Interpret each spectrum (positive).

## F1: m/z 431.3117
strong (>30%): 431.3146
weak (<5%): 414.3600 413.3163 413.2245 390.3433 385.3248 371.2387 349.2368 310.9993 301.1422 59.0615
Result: Best ion formula, uncertain: C25H44NaO4+. This ion alone may not settle the call. RT 209 s.

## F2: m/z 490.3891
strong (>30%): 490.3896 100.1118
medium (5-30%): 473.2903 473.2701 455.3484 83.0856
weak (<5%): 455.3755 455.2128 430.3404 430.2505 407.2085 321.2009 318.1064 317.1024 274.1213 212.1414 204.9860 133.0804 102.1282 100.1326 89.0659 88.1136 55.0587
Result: Best ion formula, uncertain: C30H52NO4+. A better scan would help confirm this. RT 210 s.
Annotated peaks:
m/z 83.0856 C6H11+
m/z 100.1118 C6H14N+
m/z 490.3896 precursor

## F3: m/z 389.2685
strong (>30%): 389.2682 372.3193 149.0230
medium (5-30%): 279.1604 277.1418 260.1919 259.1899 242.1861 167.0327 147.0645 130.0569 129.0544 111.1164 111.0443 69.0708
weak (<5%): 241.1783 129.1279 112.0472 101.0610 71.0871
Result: [M+H]+ of C24H36O4; a weak lead is 2-O-(2-cyclohexylethyl) 1-O-octyl benzene-1,2-dicarboxylate, CCCCCCCCOC(=O)c1ccccc1C(=O)OCCC1CCCCC1 or something close to it. Class: Benzene and substituted derivatives. RT 215 s.
Ranked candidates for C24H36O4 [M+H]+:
2-O-(2-cyclohexylethyl) 1-O-octyl benzene-1,2-dicarboxylate, CCCCCCCCOC(=O)c1ccccc1C(=O)OCCC1CCCCC1, p=0.14
2-[(E)-hexadec-7-enoxy]carbonylbenzoic acid, CCCCCCCCC=CCCCCCCOC(=O)c1ccccc1C(=O)O, p=0.11
not listed, p=0.75
Annotated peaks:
m/z 69.0708 C5H9+
m/z 111.0443 C6H7O2+
m/z 111.1164 C8H15+
m/z 129.0544 C6H9O3+
m/z 147.0645 C6H11O4+
m/z 149.0230 C8H5O3+
m/z 259.1899 C14H27O4+
m/z 277.1418 C16H21O4+
m/z 279.1604 C16H23O4+
m/z 389.2682 precursor

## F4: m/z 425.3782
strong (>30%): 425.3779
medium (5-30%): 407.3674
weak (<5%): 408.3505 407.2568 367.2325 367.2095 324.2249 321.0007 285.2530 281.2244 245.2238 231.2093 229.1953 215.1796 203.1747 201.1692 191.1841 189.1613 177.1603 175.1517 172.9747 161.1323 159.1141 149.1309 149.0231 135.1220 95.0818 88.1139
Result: Composition C30H49O+; not identified further. RT 217 s.

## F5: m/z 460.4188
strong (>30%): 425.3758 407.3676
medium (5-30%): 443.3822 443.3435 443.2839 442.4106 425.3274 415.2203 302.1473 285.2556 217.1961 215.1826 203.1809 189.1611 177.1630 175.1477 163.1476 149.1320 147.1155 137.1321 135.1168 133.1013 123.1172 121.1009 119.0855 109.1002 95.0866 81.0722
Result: Small ions: 163.1476 C12H19+, 149.1320 C11H17+, 137.1321 C10H17+, 135.1168 C10H15+, 133.1013 C10H13+, 123.1172 C9H15+, 121.1009 C9H13+, 119.0855 C9H11+. RT 217 s.

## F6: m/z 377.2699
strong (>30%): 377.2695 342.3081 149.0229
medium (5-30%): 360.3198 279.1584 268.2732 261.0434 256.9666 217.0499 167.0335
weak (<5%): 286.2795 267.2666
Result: C23H37O4+; most likely C23H36O4 as [M+H]+. No structure assigned. Class: Benzene and substituted derivatives. RT 221 s.
Ranked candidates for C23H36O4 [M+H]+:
2-O-heptan-2-yl 1-O-octyl benzene-1,2-dicarboxylate, CCCCCCCCOC(=O)c1ccccc1C(=O)OC(C)CCCCC, p=0.21
CCCCCCCCOC(=O)c1ccccc1C(=O)OC(C)CCC(C)C, p=0.10
CCCCCCCCOC(=O)c1ccccc1C(=O)OC(C(C)C)C(C)C, p=0.05
2-pentadecoxycarbonylbenzoic acid, CCCCCCCCCCCCCCCOC(=O)c1ccccc1C(=O)O, p=0.05
not listed, p=0.59
Annotated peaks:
m/z 149.0229 C8H5O3+
m/z 167.0335 C8H7O4+
m/z 279.1584 C16H23O4+
m/z 377.2695 precursor

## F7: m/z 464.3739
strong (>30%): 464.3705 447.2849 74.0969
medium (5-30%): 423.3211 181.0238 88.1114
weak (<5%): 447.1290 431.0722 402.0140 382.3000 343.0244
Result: Best ion formula, uncertain: C28H50NO4+. A better scan would help confirm this. RT 222 s.

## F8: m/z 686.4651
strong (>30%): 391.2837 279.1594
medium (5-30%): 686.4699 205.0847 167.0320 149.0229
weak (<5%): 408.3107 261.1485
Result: Candidate ion formulas, none certain: C40H64NO8+ (score 0.29, explains 89%). RT 223 s.

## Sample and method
Source: Homo sapiens
Medium: delipidated serum DMEM
Treatment: BSA-oleate
Dose: 200 µM oleate for 24 h
Strain: HuH-7_Lok
Genotype: PPP1R3B knockdown (shRNA)
Material: HuH-7_Lok liver cell line cells
Title: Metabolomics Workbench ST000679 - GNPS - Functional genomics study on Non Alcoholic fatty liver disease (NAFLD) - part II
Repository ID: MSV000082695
